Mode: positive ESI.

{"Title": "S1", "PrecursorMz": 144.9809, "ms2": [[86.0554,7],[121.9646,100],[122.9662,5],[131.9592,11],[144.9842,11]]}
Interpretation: Reads as inorganic or metal-containing ion. (p = 0.80). Retention 9.5 min.

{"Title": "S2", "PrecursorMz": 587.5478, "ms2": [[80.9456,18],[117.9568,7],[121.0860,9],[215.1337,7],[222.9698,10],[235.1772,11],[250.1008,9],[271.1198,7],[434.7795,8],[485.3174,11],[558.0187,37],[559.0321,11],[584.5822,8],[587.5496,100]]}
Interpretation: Ion formula probably C36H72N2NaO2+. This ion alone may not settle the call. Retention 8.7 min.

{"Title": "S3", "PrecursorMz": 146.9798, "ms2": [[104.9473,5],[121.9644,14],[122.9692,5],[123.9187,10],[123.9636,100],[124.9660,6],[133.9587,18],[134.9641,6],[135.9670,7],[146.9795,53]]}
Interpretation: Reads as inorganic or metal-containing ion. (p = 0.80). Retention 10.4 min.

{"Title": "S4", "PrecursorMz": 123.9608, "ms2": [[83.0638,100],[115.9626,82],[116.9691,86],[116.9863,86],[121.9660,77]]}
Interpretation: Reads as inorganic or metal-containing ion. (p = 0.65). Retention 10.2 min.

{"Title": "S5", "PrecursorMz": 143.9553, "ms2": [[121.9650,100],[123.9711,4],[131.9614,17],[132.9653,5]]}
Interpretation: Reads as inorganic or metal-containing ion. (p = 0.80). Retention 10.0 min.

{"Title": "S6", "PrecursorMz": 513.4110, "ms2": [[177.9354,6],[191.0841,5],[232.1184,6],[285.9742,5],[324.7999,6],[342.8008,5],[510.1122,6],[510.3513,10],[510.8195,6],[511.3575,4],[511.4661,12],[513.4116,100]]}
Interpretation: Ion formula probably C28H58NaO6+. This ion alone may not settle the call. Retention 8.3 min.

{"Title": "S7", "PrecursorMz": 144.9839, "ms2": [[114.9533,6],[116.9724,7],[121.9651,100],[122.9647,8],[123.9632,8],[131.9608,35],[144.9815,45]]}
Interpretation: Reads as inorganic or metal-containing ion. (p = 0.80). Retention 9.9 min.

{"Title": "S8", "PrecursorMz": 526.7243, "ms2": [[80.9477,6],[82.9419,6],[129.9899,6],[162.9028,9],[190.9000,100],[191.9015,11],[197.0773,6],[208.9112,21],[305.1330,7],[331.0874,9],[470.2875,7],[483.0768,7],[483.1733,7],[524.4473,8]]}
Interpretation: Reads as inorganic or metal-containing ion. A better scan would help confirm this. (p = 0.74). Retention 9.4 min.

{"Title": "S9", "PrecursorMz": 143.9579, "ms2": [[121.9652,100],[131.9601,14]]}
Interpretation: Reads as inorganic or metal-containing ion. A better scan would help confirm this. (p = 0.78). Retention 10.5 min.

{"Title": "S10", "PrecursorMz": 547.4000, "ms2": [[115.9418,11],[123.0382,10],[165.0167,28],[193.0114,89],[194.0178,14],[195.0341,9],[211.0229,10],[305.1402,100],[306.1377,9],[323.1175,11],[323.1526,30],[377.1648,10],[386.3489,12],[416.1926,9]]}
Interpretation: Likely formula C33H54O6 ([M+H]+, ion C33H55O6+). Retention 9.6 min.

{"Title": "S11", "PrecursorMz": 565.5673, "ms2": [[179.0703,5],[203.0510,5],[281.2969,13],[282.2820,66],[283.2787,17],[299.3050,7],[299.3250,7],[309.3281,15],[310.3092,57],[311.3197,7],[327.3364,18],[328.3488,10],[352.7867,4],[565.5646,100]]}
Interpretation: Ion formula probably C36H73N2O2+. Retention 8.7 min.

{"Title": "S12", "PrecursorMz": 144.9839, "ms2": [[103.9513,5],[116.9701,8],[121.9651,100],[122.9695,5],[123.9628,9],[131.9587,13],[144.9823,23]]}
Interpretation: Reads as inorganic or metal-containing ion. (p = 0.80). Retention 10.3 min.

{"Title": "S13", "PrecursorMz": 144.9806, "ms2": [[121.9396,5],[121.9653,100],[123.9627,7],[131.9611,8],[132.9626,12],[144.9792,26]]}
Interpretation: Reads as inorganic or metal-containing ion. (p = 0.80). Retention 9.9 min.

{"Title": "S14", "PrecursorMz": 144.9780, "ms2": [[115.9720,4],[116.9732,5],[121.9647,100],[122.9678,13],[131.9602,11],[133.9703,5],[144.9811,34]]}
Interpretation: Reads as inorganic or metal-containing ion. (p = 0.80). Retention 9.8 min.

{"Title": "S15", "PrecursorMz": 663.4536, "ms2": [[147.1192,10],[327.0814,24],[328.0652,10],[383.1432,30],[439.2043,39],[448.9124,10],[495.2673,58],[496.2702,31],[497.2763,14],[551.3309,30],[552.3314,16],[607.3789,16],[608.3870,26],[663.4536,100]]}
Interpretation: Likely formula C42H63O4P ([M+H]+, ion C42H64O4P+). Retention 10.0 min.

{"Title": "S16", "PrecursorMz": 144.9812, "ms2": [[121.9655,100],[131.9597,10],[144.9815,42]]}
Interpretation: Reads as inorganic or metal-containing ion. (p = 0.80). Retention 10.4 min.

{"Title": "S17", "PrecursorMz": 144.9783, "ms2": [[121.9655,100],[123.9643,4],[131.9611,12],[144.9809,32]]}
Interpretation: Reads as inorganic or metal-containing ion. (p = 0.80). Retention 10.3 min.

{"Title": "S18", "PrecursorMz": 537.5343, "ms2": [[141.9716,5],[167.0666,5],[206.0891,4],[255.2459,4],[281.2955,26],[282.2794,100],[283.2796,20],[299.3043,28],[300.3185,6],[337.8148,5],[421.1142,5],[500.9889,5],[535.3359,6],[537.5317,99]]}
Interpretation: Tentatively N-[2-(hexadecanoylamino)ethyl]hexadecanamide, CCCCCCCCCCCCCCCC(=O)NCCNC(=O)CCCCCCCCCCCCCCC or a related isomer (C34H68N2O2, [M+H]+). (p = 0.66). Retention 10.3 min.
Candidates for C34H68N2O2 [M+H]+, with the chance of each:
  N-[2-(hexadecanoylamino)ethyl]hexadecanamide, CCCCCCCCCCCCCCCC(=O)NCCNC(=O)CCCCCCCCCCCCCCC 0.66
  something else 0.34
Peaks:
  281.2955 C18H37N2+
  282.2794 C18H36NO+
  299.3043 C18H39N2O+
  537.5317 precursor

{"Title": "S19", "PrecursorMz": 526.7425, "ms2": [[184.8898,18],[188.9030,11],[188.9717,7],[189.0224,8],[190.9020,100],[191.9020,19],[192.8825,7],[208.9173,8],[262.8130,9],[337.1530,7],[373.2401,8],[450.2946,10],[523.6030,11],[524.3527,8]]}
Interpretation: Reads as inorganic or metal-containing ion. (p = 0.65). Retention 8.9 min.

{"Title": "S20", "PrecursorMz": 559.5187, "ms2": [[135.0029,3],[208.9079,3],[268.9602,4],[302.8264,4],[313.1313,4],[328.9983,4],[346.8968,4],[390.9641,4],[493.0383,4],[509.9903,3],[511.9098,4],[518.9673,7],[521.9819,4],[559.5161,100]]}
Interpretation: Ion formula probably C34H68N2NaO2+. This ion alone may not settle the call. Retention 10.3 min.

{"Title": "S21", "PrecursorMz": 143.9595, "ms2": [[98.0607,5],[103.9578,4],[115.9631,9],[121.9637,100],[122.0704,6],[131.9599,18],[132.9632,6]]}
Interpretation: Reads as inorganic or metal-containing ion. A better scan would help confirm this. (p = 0.78). Retention 9.8 min.

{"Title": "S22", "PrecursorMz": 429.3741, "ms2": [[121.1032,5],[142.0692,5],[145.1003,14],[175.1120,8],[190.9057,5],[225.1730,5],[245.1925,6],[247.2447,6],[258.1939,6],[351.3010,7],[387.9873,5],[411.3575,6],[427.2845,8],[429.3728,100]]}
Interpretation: Ion formula C29H49O2+; adduct and structure open. A better scan would help confirm this. Retention 8.4 min.

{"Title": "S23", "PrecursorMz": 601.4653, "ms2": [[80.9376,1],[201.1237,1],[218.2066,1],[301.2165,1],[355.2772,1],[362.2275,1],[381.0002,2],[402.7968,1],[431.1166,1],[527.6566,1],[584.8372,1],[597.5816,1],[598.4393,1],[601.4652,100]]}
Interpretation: Ion formula probably C32H66NaO8+. This ion alone may not settle the call. Retention 8.3 min.

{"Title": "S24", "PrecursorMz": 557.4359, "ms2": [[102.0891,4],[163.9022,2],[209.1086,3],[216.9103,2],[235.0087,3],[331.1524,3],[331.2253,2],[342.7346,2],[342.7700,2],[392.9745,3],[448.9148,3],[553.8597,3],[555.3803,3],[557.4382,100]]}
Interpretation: Ion formula probably C30H62NaO7+. This ion alone may not settle the call. Retention 8.3 min.
